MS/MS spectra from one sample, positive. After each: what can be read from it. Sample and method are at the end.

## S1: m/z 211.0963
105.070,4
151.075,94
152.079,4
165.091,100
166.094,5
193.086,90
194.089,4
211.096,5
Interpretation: [M+H]+ of C11H14O4; a weak lead is 3-(3,5-dimethoxyphenyl)propanoic acid, COc1cc(CCC(=O)O)cc(OC)c1 or something close to it. Class: Phenylpropanoic acids. Observed at 4.8 min.
Fragment ions: 105.070 C8H9+; 151.075 C9H11O2+; 165.091 C10H13O2+; 193.086 C11H13O3+; 211.096 precursor
Candidates for C11H14O4 [M+H]+, with the chance of each: 3-(3,5-dimethoxyphenyl)propanoic acid, COc1cc(CCC(=O)O)cc(OC)c1: 0.38; not listed: 0.62

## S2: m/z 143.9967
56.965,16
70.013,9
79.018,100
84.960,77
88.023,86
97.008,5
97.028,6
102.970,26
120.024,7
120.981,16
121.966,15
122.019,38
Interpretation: Likely inorganic or metal-containing ion. A better scan would help confirm this. Observed at 4.8 min.

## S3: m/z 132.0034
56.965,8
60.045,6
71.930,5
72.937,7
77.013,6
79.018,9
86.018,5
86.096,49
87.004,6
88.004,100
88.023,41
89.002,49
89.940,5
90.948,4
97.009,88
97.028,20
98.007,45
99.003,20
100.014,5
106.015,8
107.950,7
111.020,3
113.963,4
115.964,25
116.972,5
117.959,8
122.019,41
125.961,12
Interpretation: No confident match or formula. Observed at 4.8 min.

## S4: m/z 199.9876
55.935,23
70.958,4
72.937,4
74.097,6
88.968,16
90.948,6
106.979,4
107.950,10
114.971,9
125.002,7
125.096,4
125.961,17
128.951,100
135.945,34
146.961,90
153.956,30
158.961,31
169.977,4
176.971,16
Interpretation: Likely inorganic or metal-containing ion. Observed at 4.8 min.

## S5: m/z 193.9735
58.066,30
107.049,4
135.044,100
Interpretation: Likely inorganic or metal-containing ion. A better scan would help confirm this. Observed at 4.8 min.

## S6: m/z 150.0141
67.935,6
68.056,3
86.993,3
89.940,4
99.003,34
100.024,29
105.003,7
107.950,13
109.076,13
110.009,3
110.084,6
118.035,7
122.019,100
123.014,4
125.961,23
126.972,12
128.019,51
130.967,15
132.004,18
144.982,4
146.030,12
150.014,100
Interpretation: Neutral losses: H2O to 132.004, CO to 122.019. Observed at 4.8 min.

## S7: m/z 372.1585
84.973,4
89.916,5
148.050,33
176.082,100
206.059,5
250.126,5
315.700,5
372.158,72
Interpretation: [M+H]+ of C19H22ClN5O; best candidate, uncertain: Trazodone, O=c1n(CCCN2CCN(c3cccc(Cl)c3)CC2)nc2ccccn12. Class: Diazinanes. Observed at 4.8 min.
Fragment ions: 148.050 C7H6N3O+; 176.082 C9H10N3O+; 206.059 C14H8NO+; 372.158 precursor
Candidates for C19H22ClN5O [M+H]+, with the chance of each: Trazodone, O=c1n(CCCN2CCN(c3cccc(Cl)c3)CC2)nc2ccccn12: 0.62; O=c1n(CCCN2CCN(c3ccc(Cl)cc3)CC2)nc2ccccn12: 0.05; O=c1c2cccn2cnn1CCCN1CCN(c2cccc(Cl)c2)CC1: 0.03; not listed: 0.30

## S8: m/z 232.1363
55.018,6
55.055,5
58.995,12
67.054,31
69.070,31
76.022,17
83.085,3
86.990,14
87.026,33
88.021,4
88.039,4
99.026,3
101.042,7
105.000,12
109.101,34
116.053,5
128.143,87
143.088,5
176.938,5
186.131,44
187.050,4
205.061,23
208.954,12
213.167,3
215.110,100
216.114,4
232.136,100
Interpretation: [M+H]+ of C11H21NO2S; best candidate, uncertain: 2-heptyl-1,3-thiazolidine-4-carboxylic acid, CCCCCCCC1NC(C(=O)O)CS1. Class: Carboxylic acids and derivatives. Observed at 4.9 min.
Fragment ions: 55.018 C3H3O+; 55.055 C4H7+; 58.995 C2H3S+; 67.054 C5H7+; 69.070 C5H9+; 76.022 C2H6NS+; 86.990 C3H3OS+; 87.026 C4H7S+; 88.039 C3H6NO2+; 101.042 C5H9S+; 105.000 C3H5O2S+; 109.101 C8H13+; 116.053 C5H10NS+; 128.143 C8H18N+; 143.088 C8H15S+; 186.131 C10H20NS+; 215.110 C11H19O2S+; 232.136 precursor
Candidates for C11H21NO2S [M+H]+, with the chance of each: 2-heptyl-1,3-thiazolidine-4-carboxylic acid, CCCCCCCC1NC(C(=O)O)CS1: 0.51; 2-heptan-3-yl-1,3-thiazolidine-4-carboxylic acid, CCCCC(CC)C1NC(C(=O)O)CS1: 0.06; not listed: 0.43

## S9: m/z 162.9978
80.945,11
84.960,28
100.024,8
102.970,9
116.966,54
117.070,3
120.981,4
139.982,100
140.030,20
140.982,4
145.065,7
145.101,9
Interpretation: Likely inorganic or metal-containing ion. Observed at 4.9 min.

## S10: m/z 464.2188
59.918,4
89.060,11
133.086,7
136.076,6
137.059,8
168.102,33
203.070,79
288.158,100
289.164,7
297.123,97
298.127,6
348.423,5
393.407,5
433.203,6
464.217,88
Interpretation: Fragments with one fitting formula: 136.076 C8H10NO+, 89.060 C4H9O2+. Observed at 4.9 min.

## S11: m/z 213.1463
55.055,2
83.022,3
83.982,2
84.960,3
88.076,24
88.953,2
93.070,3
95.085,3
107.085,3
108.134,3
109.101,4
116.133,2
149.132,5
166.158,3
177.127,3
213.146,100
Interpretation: Composition C10H22NaO3+; not identified further. This ion alone may not settle the call. Observed at 4.9 min.

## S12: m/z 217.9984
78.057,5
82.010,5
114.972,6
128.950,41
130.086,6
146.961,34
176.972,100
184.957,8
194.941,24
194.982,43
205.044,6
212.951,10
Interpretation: Likely inorganic or metal-containing ion. Observed at 4.9 min.

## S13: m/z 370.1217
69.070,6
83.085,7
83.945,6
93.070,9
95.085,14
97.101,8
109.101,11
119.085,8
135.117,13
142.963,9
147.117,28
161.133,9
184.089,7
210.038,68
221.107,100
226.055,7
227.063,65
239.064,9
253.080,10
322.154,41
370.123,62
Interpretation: C19H20N3O3S+; most likely C19H19N3O3S as [M+H]+. No structure assigned. Observed at 5.0 min.
Fragment ions: 69.070 C5H9+; 83.085 C6H11+; 93.070 C7H9+; 95.085 C7H11+; 97.101 C7H13+; 109.101 C8H13+; 119.085 C9H11+; 135.117 C10H15+; 147.117 C11H15+; 210.038 C13H8NS+; 221.107 C15H13N2+; 227.063 C13H11N2S+; 239.064 C14H11N2S+; 253.080 C15H13N2S+; 322.154 C19H20N3O2+; 370.123 precursor
Candidates for C19H19N3O3S [M+H]+, with the chance of each: O=C(O)C[N+]1([O-])CCN(C2=Nc3ccccc3Sc3ccccc32)CC1 (in silico): 0.19; not listed: 0.81

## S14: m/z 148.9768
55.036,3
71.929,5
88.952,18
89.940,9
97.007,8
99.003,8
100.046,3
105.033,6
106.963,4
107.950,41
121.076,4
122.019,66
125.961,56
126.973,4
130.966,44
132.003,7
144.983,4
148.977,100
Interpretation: Likely inorganic or metal-containing ion. Observed at 5.0 min.

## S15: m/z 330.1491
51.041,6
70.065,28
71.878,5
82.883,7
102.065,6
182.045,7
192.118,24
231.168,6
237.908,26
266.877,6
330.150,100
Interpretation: [M+H]+ of C19H20FNO3; best candidate, uncertain: Paroxetine, Fc1ccc(C2CCNCC2COc2ccc3c(c2)OCO3)cc1. Observed at 5.0 min.

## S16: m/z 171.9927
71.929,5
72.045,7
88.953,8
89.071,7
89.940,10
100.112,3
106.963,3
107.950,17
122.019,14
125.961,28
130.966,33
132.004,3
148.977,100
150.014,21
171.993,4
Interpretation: Likely inorganic or metal-containing ion. Observed at 5.0 min.

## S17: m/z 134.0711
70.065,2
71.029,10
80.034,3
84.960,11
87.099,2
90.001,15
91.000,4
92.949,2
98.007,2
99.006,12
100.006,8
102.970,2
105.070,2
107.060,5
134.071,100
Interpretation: Tentative composition C7H8N3+. This spectrum alone may not be enough to confirm it. Observed at 5.0 min.

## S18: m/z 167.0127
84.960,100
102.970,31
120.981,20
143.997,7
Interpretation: Likely inorganic or metal-containing ion. Observed at 5.0 min.

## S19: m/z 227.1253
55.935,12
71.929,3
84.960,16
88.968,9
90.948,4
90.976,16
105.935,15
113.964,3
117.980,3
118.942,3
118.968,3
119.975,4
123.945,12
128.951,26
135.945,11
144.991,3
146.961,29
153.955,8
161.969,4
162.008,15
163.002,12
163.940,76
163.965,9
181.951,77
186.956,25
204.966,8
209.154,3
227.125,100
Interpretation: Likely inorganic or metal-containing ion. Observed at 5.0 min.

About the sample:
Species: Homo sapiens
Acquired on: Q Exactive
Dose: dilution factor 1
Material: serum (NIST SRM 1950)
Extract: 80% ethanol
Method: Kinetex 1.3 um C18
Project: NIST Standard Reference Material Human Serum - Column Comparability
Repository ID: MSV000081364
